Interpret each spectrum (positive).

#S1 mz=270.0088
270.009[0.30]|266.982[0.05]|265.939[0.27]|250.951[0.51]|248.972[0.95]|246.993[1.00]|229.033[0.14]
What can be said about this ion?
Likely inorganic or metal-containing ion. Elutes at 64 s.

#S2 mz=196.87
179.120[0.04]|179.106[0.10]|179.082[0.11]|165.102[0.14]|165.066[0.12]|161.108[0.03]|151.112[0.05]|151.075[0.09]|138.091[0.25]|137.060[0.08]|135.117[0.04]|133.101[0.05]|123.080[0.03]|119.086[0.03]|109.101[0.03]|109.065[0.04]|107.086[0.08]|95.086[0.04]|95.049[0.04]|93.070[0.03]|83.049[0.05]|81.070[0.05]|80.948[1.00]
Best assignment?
Formula: undetermined. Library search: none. Elutes at 41 s.

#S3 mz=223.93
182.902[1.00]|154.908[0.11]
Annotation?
Likely inorganic or metal-containing ion. Elutes at 45 s.

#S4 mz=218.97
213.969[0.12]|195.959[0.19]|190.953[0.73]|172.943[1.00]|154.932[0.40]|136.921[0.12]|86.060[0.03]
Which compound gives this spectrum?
Likely inorganic or metal-containing ion. Elutes at 45 s.

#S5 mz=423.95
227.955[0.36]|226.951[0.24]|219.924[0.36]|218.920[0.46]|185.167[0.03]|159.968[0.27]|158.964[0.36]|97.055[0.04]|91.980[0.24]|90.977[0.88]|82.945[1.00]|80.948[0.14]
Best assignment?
Likely inorganic or metal-containing ion. Elutes at 36 s.

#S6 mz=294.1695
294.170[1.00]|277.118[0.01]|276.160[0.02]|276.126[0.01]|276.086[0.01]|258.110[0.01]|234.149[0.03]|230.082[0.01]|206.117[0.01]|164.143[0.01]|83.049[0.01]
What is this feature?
By mass alone: 164.143 C11H18N+, 83.049 C5H7O+. Formula: undetermined. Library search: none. Elutes at 121 s.

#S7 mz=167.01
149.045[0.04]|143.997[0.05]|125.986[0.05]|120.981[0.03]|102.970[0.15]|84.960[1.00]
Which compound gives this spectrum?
Reads as calcium adduct ion (CaC3H8N2O2Na+). Elutes at 66 s.

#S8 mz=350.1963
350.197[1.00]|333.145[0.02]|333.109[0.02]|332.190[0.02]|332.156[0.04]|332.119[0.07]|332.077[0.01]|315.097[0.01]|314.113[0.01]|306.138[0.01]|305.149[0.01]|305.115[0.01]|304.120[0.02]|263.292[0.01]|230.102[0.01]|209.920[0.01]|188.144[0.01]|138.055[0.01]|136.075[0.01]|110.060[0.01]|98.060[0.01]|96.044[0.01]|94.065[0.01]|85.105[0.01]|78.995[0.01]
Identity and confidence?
By mass alone: 138.055 C7H8NO2+, 110.060 C6H8NO+, 98.060 C5H8NO+, 96.044 C5H6NO+, 94.065 C6H8N+. Formula: undetermined. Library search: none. Elutes at 135 s.

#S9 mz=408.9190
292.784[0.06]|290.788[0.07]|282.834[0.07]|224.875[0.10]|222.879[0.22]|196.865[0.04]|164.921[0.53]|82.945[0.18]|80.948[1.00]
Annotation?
Likely inorganic or metal-containing ion. Elutes at 38 s.

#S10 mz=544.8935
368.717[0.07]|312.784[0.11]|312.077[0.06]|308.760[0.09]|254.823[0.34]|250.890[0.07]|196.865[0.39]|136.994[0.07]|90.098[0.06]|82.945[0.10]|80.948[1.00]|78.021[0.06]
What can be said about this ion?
Likely inorganic or metal-containing ion. Elutes at 39 s.

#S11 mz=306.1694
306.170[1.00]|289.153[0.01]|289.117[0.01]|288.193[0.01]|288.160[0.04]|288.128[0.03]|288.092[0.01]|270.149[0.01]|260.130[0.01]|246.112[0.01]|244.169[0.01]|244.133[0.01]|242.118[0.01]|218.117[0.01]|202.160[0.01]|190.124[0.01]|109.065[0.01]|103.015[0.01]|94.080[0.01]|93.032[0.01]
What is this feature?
By mass alone: 109.065 C7H9O+. Formula: undetermined. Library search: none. Elutes at 131 s.

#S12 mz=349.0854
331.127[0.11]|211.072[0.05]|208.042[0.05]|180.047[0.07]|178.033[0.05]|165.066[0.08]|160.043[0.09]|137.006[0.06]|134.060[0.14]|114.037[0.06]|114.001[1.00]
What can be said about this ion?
Formula: undetermined. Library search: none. Elutes at 123 s.

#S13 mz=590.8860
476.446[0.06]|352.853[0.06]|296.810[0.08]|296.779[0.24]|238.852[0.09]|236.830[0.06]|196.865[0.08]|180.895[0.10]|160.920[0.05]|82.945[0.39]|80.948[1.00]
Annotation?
Likely inorganic or metal-containing ion. Elutes at 37 s.

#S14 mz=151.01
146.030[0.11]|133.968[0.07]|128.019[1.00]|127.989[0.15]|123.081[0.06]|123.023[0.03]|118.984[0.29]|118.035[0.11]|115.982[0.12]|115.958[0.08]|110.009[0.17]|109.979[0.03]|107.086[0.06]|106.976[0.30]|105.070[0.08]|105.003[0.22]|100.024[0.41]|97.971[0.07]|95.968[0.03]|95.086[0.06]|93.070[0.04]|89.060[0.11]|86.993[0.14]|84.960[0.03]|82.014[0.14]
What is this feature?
Formula: undetermined. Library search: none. Elutes at 46 s.

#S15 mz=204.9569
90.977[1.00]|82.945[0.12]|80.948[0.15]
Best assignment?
Likely inorganic or metal-containing ion. Elutes at 37 s.

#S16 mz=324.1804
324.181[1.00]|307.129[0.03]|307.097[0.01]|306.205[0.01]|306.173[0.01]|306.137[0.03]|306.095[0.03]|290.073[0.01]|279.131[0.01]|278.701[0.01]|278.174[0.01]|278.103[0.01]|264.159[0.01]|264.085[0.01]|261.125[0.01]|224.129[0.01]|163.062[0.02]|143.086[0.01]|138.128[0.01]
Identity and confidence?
By mass alone: 143.086 C11H11+, 138.128 C9H16N+. Formula: undetermined. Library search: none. Elutes at 134 s.

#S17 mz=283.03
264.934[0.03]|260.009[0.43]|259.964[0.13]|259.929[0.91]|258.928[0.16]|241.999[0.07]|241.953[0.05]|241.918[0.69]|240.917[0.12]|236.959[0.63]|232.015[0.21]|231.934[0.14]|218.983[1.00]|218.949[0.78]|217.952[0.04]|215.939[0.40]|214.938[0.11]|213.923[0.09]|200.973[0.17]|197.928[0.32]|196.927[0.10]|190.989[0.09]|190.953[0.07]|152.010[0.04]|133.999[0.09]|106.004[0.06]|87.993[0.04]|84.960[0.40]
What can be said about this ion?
Likely inorganic or metal-containing ion. Elutes at 35 s.

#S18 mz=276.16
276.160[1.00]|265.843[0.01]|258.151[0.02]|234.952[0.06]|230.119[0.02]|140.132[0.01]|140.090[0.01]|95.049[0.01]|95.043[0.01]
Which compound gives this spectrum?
By mass alone: 95.049 C6H7O+. Formula: undetermined. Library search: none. Elutes at 110 s.

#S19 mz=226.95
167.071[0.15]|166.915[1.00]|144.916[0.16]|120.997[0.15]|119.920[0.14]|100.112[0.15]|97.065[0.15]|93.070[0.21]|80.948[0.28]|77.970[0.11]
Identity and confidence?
Formula: undetermined. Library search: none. Elutes at 39 s.

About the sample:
Source given for the study: environmental samples
Mass spectrometer: Q Exactive
Setting: coral reef
Extract: PPL solid phase extraction
Material: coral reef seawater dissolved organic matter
Dataset: Coral Reef DOM - HRAMP
Repository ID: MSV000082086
